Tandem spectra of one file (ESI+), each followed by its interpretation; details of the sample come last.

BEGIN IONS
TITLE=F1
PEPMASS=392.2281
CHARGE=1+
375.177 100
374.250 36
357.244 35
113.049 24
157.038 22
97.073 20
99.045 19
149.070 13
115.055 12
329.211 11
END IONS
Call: Small ions: 99.045 C5H7O2+. tR 10 s.

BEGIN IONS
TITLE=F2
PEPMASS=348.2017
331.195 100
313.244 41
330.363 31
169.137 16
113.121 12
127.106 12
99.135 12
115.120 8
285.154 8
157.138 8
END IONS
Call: Tentative composition C16H30NO7+. A better scan would help confirm this. Much of the strong signal is not assigned to this ion. tR 12 s.

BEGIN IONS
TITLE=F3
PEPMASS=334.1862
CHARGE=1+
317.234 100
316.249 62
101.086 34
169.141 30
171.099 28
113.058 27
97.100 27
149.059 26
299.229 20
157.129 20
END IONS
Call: No confident match or formula. tR 14 s.

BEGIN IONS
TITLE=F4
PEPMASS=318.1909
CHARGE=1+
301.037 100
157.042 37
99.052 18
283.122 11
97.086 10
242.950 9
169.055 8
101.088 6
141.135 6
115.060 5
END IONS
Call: Tentative composition C15H28NO6+. A better scan would help confirm this. Much of the strong signal is not assigned to this ion. tR 16 s.

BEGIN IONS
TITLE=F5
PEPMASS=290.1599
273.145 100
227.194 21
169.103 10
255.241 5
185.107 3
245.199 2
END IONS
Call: Ion formula C13H24NO6+; adduct and structure open. A better scan would help confirm this. Much of the strong signal is not assigned to this ion. tR 21 s.

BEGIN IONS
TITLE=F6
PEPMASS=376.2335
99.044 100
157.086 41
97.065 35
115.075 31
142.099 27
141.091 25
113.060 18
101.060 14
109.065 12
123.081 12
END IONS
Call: Tentative formulas, best first: C18H34NO7+ 0.83. Assuming C18H34NO7+: fragments: 157.086 C8H13O3+, 141.091 C8H13O2+, 123.081 C8H11O+, 115.075 C6H11O2+, 113.060 C6H9O2+, 109.065 C7H9O+, 101.060 C5H9O2+, 99.044 C5H7O2+, 97.065 C6H9O+. tR 27 s.

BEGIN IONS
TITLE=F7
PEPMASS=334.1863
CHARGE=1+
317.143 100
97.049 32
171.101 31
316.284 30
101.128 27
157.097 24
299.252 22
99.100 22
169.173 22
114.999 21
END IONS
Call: Tentative composition C15H28NO7+. A better scan would help confirm this. Much of the strong signal is not assigned to this ion. tR 35 s.

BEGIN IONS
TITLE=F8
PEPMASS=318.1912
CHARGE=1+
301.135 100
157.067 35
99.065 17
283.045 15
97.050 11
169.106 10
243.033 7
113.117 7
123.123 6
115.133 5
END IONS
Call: Ion formula C15H28NO6+; adduct and structure open. A better scan would help confirm this. Much of the strong signal is not assigned to this ion. tR 37 s.

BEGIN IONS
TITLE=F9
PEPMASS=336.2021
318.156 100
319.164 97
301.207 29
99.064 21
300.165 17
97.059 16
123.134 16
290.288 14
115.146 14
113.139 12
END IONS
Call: Tentative composition C15H30NO7+. Another ion of the same compound would help confirm this. Much of the strong signal is not assigned to this ion. tR 46 s.

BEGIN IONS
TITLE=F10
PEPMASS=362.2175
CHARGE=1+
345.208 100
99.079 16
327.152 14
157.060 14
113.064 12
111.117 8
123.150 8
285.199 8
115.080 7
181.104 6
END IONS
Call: Ion formula C17H32NO7+; adduct and structure open. A better scan would help confirm this. Much of the strong signal is not assigned to this ion. tR 57 s.

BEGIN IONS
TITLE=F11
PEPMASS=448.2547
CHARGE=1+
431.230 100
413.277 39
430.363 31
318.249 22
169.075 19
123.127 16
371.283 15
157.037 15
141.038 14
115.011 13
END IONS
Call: Mass differences fit NH3 to 431.230. tR 62 s.

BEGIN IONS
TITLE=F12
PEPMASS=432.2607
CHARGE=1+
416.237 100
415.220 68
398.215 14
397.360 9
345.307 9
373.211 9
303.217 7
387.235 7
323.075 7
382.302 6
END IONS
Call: Tentative composition C22H34N5O4+. A better scan would help confirm this. Much of the strong signal is not assigned to this ion. tR 66 s.

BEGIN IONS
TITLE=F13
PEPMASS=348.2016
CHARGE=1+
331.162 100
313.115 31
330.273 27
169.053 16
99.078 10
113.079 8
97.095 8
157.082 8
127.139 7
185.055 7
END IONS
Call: Tentative composition C16H30NO7+. A better scan would help confirm this. tR 76 s.

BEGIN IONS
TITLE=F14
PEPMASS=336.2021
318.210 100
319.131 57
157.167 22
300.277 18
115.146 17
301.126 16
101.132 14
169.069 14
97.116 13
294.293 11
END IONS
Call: Small ions: 101.132 C7H17+. tR 77 s.

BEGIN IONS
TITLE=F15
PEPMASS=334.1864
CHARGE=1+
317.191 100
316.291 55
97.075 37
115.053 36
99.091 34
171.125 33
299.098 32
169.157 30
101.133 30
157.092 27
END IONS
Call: Small ions: 101.133 C7H17+, 99.091 C5H11N2+, 97.075 C5H9N2+. tR 81 s.

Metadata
Organism: Homo sapiens
MS platform: LTQ Velos ETD
Clinical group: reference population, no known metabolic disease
Material: blood plasma
Method: LC-MS/MS lipidomics positive mode
Data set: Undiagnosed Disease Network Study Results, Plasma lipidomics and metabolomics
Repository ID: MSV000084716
